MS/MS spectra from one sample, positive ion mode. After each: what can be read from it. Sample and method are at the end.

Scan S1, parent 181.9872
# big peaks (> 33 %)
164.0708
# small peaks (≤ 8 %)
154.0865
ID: Reads as iron adduct ion (FeC3H10O5+). This scan alone may not settle the call. Retention 5.5 min.

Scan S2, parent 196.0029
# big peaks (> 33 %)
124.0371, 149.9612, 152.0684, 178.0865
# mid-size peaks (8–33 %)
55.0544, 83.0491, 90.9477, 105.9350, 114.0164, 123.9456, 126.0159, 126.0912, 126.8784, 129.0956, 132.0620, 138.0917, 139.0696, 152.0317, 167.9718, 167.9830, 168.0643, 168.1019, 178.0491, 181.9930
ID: Reads as iron adduct ion (FeC4H12O5+). This scan alone may not settle the call. Retention 5.5 min.

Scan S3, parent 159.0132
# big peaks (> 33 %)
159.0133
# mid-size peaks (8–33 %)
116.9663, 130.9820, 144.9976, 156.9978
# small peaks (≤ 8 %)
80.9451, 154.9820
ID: Likely inorganic or metal-containing ion. This scan alone may not settle the call. Retention 5.5 min.

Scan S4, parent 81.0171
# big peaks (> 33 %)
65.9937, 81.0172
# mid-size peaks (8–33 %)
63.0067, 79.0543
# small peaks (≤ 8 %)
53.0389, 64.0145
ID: Precursor loses H2O to 63.0067. Retention 5.5 min.

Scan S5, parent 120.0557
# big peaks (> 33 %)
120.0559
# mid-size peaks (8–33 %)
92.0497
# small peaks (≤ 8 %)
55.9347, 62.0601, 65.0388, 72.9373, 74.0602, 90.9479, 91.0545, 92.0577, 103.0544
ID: [M+H]+ of C6H5N3; best candidate, uncertain: Benzotriazole, c1ccc2n[nH]nc2c1. Retention 5.5 min.

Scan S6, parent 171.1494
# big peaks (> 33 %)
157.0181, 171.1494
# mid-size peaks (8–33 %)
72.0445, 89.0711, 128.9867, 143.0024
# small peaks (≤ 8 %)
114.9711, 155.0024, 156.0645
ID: Tentative composition C9H19N2O+. Much of the strong signal is not assigned to this ion. Retention 5.6 min.

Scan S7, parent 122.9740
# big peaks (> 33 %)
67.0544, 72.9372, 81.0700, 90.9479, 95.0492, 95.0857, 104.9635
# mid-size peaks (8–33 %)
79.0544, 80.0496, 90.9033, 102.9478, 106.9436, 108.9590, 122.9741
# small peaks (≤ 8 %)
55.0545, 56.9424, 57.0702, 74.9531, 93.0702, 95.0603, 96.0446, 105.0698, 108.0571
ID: Precursor loses H2O to 104.9635, CH4O to 90.9479. Retention 5.6 min.

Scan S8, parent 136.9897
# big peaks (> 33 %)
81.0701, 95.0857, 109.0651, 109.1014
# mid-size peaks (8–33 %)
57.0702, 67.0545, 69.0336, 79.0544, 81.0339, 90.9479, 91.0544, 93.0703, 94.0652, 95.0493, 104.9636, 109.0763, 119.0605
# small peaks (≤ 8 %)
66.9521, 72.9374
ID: Reads as iron adduct ion (FeC2H9O3+). This scan alone may not settle the call. Retention 5.6 min.

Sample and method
MS platform: Q Exactive HF
Extract: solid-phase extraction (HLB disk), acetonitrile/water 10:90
Setting: river, Luxembourg monitoring
Method: LC-HRMS Q Exactive HF, positive mode
Material: river surface water
Project: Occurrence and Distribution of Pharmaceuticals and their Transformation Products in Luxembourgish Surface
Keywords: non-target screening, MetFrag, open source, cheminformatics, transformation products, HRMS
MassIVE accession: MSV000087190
